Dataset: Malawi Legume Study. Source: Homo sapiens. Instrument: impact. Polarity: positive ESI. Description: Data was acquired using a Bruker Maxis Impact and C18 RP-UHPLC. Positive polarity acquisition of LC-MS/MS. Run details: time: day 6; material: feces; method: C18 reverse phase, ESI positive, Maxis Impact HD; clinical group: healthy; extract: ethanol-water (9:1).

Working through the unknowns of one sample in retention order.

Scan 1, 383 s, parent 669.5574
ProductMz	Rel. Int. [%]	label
89.061	3
184.062	4
261.084	4
316.228	4
327.182	4
339.051	6
345.240	10	C20H34NaO3+
346.275	100
347.277	25
348.283	7
350.204	4
351.146	4
366.262	5
367.271	5
381.291	5	C23H38N2NaO+
463.226	4
608.976	4
667.489	6
Call: Ion formula probably C40H74N2NaO4+. This scan alone may not settle the call. Confidence 0.80.

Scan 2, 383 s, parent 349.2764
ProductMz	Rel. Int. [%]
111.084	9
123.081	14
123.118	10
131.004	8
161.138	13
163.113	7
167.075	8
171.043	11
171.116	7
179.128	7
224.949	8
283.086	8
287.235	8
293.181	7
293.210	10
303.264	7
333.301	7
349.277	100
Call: Ion formula probably C22H37O3+. This scan alone may not settle the call.

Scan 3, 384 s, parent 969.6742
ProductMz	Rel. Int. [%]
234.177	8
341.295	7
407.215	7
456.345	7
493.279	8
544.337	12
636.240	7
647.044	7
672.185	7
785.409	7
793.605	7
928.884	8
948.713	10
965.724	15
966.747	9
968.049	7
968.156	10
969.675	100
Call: Ion formula C48H98NaO17+; adduct and structure open. This ion alone may not settle the call.

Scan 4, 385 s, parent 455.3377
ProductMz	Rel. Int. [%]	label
110.077	2
115.036	9	C3H8NaO3+
140.073	3
162.116	2
205.120	1
217.023	2
250.952	2
273.757	2
313.215	2
313.275	24	C19H37O3+ (C5H11NaO3 lost)
314.273	3
329.216	2
333.212	2
351.921	2
410.243	2
436.286	6
453.289	3
455.338	100	precursor
Call: Ion formula probably C24H48NaO6+. This scan alone may not settle the call. Confidence 0.72.

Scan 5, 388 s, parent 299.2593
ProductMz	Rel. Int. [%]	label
81.070	12	C6H9+
83.085	20	C6H11+
97.102	15	C7H13+
111.117	15	C8H15+ (C10H20O3 lost)
121.103	8	C9H13+ (C9H22O3 lost)
125.135	8	C9H17+ (C9H18O3 lost)
141.133	16
165.135	6
175.146	6
181.161	11	C12H21O+ (C6H14O2 lost)
193.153	10
245.229	21	C18H29+ (3 H2O lost)
246.232	10
253.251	16	C17H33O+ (CH2O2 lost)
263.236	21	C18H31O+ (2 H2O lost)
281.243	19
282.281	12
299.259	100	precursor
Call: Ion formula probably C18H35O3+. Confidence 0.84.
Possible structures for C18H34O3 [M+H]+ (probability): FA 18:1+1O, CCCCCCCCC1OC1CCCCCCCC(=O)O: 11%; other: 89%

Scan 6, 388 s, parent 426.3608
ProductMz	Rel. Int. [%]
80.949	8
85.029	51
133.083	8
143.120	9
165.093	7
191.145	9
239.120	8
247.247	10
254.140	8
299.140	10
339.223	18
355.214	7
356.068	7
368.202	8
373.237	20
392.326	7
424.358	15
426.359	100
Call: Ion formula C25H48NO4+; adduct and structure open. This scan alone may not settle the call.

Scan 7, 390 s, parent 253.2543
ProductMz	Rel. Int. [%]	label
81.070	10	C6H9+ (C11H24O lost)
83.083	5
95.085	10	C7H11+ (C10H22O lost)
97.101	5	C7H13+ (C10H20O lost)
101.058	5
109.101	23	C8H13+ (C9H20O lost)
110.092	6
111.118	19	C8H15+ (C9H18O lost)
123.117	29	C9H15+ (C8H18O lost)
135.116	5	C10H15+ (C7H18O lost)
141.129	100	C9H17O+ (C8H16 lost)
151.153	6
153.163	5	C11H21+ (C6H12O lost)
156.058	11
169.155	13
214.103	5
235.248	6
253.255	54	precursor
Call: Ion C17H33O+, likely [M+H]+ of C17H32O; structure open. Confidence 0.83.

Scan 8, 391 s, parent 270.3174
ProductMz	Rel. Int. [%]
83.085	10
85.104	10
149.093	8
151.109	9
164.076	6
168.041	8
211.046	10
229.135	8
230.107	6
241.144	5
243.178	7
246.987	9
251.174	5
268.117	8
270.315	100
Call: Ion formula C18H40N+; adduct and structure open. This scan alone may not settle the call.

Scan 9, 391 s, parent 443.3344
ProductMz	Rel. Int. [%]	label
109.102	8	C8H13+
119.086	10	C9H11+
135.117	7	C10H15+
163.150	18	C12H19+
165.089	30
203.185	8
205.161	9	C14H21O+
215.177	10
221.186	14	C13H26NaO+
222.197	8
233.190	10
247.208	11
261.221	10
262.232	7
355.218	7
423.357	9
441.379	15
443.335	100	precursor
Call: Ion formula probably C23H48NaO6+. This ion alone may not settle the call. Confidence 0.61.

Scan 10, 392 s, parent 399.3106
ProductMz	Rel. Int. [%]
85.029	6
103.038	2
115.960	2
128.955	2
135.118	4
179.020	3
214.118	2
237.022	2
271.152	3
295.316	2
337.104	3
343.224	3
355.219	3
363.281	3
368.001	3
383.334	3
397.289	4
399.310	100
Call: Ion formula probably C21H44NaO5+. This ion alone may not settle the call.

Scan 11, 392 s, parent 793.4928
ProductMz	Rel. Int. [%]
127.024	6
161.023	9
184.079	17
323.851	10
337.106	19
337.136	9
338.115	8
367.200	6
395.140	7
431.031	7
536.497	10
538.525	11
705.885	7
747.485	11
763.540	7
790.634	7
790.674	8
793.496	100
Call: Ion formula probably C42H75NaO10P+. This ion alone may not settle the call.

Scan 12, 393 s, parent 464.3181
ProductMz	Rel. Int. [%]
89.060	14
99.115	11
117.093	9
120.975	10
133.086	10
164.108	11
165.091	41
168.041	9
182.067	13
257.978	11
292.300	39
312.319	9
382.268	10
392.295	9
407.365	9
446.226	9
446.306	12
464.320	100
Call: Ion formula probably C23H47NO6P+. This scan alone may not settle the call.

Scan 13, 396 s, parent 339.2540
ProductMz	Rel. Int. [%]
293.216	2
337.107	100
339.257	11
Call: Ion formula probably C20H35O4+. This scan alone may not settle the call. Much of the strong signal is not assigned to this ion.

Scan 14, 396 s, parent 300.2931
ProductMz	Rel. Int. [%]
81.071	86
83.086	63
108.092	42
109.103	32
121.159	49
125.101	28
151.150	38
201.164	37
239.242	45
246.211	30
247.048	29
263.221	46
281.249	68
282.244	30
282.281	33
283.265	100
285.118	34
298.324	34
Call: Ion formula C18H38NO2+; adduct and structure open. This scan alone may not settle the call.

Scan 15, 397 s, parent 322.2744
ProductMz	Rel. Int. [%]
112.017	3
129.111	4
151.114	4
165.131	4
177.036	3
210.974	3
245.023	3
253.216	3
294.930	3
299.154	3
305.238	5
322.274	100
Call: Ion formula probably C20H36NO2+. This scan alone may not settle the call.

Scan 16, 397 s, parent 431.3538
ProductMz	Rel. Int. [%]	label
83.084	4
111.081	4
151.076	100	C9H11O2+
152.078	10
175.075	4
177.096	7
191.109	11	C12H15O2+
193.130	4
203.108	5	C13H15O2+
204.115	4
217.101	4
217.127	7
231.141	10	C15H19O2+
345.287	4
361.288	4
413.346	13	C28H45O2+ (H2O lost)
429.178	7
431.353	98	precursor
Call: Ion formula probably C28H47O3+. This scan alone may not settle the call. Confidence 0.81.

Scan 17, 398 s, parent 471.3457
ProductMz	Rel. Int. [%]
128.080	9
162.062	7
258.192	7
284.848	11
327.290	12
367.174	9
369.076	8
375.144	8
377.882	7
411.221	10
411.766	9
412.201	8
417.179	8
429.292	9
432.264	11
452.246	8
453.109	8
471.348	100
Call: Ion formula probably C30H47O4+. This scan alone may not settle the call.

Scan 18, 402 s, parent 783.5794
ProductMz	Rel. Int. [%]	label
184.075	8
249.184	6	C16H25O2+
339.268	7	C24H35O+
355.266	69	C24H35O2+
356.268	17
357.281	100	C24H37O2+
358.283	20
373.278	31	C24H37O3+
374.281	13
391.283	6	C24H39O4+
711.548	10
729.549	28	C48H73O5+ (3 H2O lost)
730.553	22
747.556	32	C48H75O6+ (2 H2O lost)
748.565	21
765.574	18	C48H77O7+ (H2O lost)
766.572	9
783.588	25	precursor
Call: Ion formula probably C48H79O8+. Confidence 0.61.
Possible structures for C48H78O8 [M+H]+ (probability): CC(CCC(=O)O)C1CCC2C3C(O)CC4CC(OC(=O)CCC(C)C5CCC6C7C(O)CC8CC(O)CCC8(C)C7CC(O)C56C)CCC4(C)C3CCC12C: 33%; CC(CCC(=O)OC1CCC2(C)C(C1)CC(O)C1C2CC(O)C2(C)C(C(C)CCC(=O)O)CCC12)C1CCC2C3CCC4CC(O)CCC4(C)C3CC(O)C12C: 11%; CC(CCC(=O)OC1CCC2(C)C(C1)CC(O)C1C2CC(O)C2(C)C(C(C)CCC(=O)O)CCC12)C1CCC2C3C(O)CC4CC(O)CCC4(C)C3CCC12C: 9%; other: 47%

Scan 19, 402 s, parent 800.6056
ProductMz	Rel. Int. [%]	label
161.133	14	C12H17+
184.078	20	C12H10NO+
355.262	79	C24H35O2+
356.271	34
357.280	99	C24H37O2+
358.288	15
397.271	17
431.242	15
431.284	32	C26H39O5+
521.345	13	C30H49O7+
538.519	100	C34H68NO3+
539.540	16	C35H71O3+
747.546	17
748.577	19	C44H78NO8+ (C4H4 lost)
765.563	17	C48H77O7+ (H2O + NH3 lost)
766.559	21	C47H76NO7+ (CH6O lost)
783.578	47	C48H79O8+ (NH3 lost)
784.575	35	C47H78NO8+ (CH4 lost)
Call: Ion formula probably C48H82NO8+. This ion alone may not settle the call. Confidence 0.76.

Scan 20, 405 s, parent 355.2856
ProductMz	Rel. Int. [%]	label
81.069	11	C6H9+
95.084	6
109.101	12	C8H13+
119.085	5	C9H11+
121.105	8
135.116	7
137.137	5
141.130	5
149.135	4	C11H17+
245.228	28	C18H29+ (C3H10O4 lost)
246.233	5
263.238	47	C18H31O+ (C3H8O3 lost)
264.241	10
331.306	6
337.222	4
337.276	19	C21H37O3+ (H2O lost)
338.278	8
355.285	100	precursor
Call: Probably MG 18:2, C21H38O4, as [M+H]+. Confidence 0.76.

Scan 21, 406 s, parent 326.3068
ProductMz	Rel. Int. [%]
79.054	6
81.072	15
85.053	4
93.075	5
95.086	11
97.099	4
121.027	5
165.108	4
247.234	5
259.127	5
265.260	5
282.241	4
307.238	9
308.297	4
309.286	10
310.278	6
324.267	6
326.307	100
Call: Ion formula C20H40NO2+; adduct and structure open.

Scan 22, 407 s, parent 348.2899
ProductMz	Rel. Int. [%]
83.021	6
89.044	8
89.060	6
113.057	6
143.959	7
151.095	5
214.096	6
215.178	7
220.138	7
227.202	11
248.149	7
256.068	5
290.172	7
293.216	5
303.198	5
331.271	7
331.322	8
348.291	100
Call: Ion formula probably C22H38NO2+. This scan alone may not settle the call.

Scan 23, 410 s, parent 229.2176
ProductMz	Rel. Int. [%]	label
83.087	3	C6H11+ (C8H18O2 lost)
85.102	11	C6H13+ (C8H16O2 lost)
89.060	13
95.085	3	C7H11+ (C7H18O2 lost)
97.065	3	C6H9O+ (C8H20O lost)
97.102	4	C7H13+ (C7H16O2 lost)
101.060	4	C5H9O2+ (C9H20 lost)
103.077	8	C5H11O2+ (C9H18 lost)
117.093	7	C6H13O2+ (C8H16 lost)
121.086	4
121.103	2	C9H13+ (C5H16O2 lost)
123.127	3
129.092	2	C7H13O2+ (C7H16 lost)
131.107	3	C7H15O2+ (C7H14 lost)
145.129	3
167.142	2	C11H19O+ (C3H10O lost)
191.185	2
229.217	100	precursor
Call: Ion C14H29O2+, likely [M+H]+ of C14H28O2; structure open. Class: Fatty Acyls. Confidence 0.94.

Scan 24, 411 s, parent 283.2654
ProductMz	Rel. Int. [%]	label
83.086	22	C6H11+
93.069	15	C7H9+ (C11H26O2 lost)
95.087	17	C7H11+ (C11H24O2 lost)
121.101	19	C9H13+ (C9H22O2 lost)
123.117	30	C9H15+ (C9H20O2 lost)
125.100	17
127.110	18
135.115	53
139.112	22	C9H15O+ (C9H20O lost)
143.107	15	C8H15O2+ (C10H20 lost)
149.131	24
157.123	14	C9H17O2+ (C9H18 lost)
167.145	14	C11H19O+ (C7H16O lost)
181.160	15	C12H21O+ (C6H14O lost)
219.215	83	C16H27+ (C2H8O2 lost)
220.214	37
237.224	100	C16H29O+ (C2H6O lost)
283.265	84	precursor
Call: Probably FA 16:1 ethyl ester, C18H34O2, as [M+H]+. Confidence 0.76.

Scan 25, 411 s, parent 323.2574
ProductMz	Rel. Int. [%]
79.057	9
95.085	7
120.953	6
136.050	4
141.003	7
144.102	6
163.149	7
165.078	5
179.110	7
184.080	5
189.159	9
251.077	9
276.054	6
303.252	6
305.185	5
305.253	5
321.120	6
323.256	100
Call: Ion formula probably C20H35O3+. This scan alone may not settle the call.
